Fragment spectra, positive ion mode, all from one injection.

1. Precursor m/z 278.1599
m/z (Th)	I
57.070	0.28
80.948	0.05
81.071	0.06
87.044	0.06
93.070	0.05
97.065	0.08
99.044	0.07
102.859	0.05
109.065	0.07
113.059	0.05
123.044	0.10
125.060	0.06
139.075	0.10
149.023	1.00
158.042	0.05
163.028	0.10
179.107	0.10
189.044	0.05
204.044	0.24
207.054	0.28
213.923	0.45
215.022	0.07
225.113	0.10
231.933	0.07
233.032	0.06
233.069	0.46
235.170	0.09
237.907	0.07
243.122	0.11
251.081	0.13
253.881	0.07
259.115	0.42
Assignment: Ion formula probably C12H24NO6+. Much of the strong signal is not assigned to this ion. Eluted at 38 s.

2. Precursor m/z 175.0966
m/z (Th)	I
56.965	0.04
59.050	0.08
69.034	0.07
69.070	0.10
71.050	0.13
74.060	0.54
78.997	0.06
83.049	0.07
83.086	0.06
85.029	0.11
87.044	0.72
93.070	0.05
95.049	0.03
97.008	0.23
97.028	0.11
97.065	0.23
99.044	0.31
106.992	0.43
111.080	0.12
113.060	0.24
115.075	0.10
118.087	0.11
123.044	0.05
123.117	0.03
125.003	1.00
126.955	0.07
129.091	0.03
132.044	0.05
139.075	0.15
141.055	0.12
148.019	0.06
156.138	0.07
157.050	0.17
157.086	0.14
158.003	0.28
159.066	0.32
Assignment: C8H15O4+; most likely C8H14O4 as [M+H]+. No structure assigned. (p = 0.88). Eluted at 38 s.
Peaks:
59.050 C3H7O+
69.034 C4H5O+
69.070 C5H9+
71.050 C4H7O+
83.049 C5H7O+ (loss of C3H8O3)
83.086 C6H11+ (loss of C2H4O4)
85.029 C4H5O2+ (loss of C4H10O2)
87.044 C4H7O2+ (loss of C4H8O2)
93.070 C7H9+ (loss of CH6O4)
97.028 C5H5O2+ (loss of C3H10O2)
97.065 C6H9O+ (loss of C2H6O3)
99.044 C5H7O2+ (loss of C3H8O2)
111.080 C7H11O+ (loss of CH2O2 + H2O)
113.060 C6H9O2+ (loss of C2H6O2)
115.075 C6H11O2+ (loss of C2H4O2)
123.044 C7H7O2+ (loss of CH8O2)
139.075 C8H11O2+ (loss of 2 H2O)
141.055 C7H9O3+ (loss of CH6O)
157.086 C8H13O3+ (loss of H2O)
159.066 C7H11O4+ (loss of CH4)

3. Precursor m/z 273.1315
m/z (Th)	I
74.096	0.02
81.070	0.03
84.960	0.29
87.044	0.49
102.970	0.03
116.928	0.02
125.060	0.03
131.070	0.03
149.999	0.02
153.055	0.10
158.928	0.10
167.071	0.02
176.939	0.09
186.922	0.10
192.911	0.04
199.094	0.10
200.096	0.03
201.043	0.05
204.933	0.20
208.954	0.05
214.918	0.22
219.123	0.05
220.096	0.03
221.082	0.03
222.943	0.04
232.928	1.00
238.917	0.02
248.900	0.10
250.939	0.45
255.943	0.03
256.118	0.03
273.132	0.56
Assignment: Ion formula probably C11H22NaO6+. Much of the strong signal is not assigned to this ion. Eluted at 38 s.

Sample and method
Sample origin: Homo sapiens
MS platform: Q Exactive
Method: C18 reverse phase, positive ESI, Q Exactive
Time: day 6
Material: oral cavity swab
Extract: ethanol-water (9:1)
Keywords: SEED, untargeted metabolomics, fecal
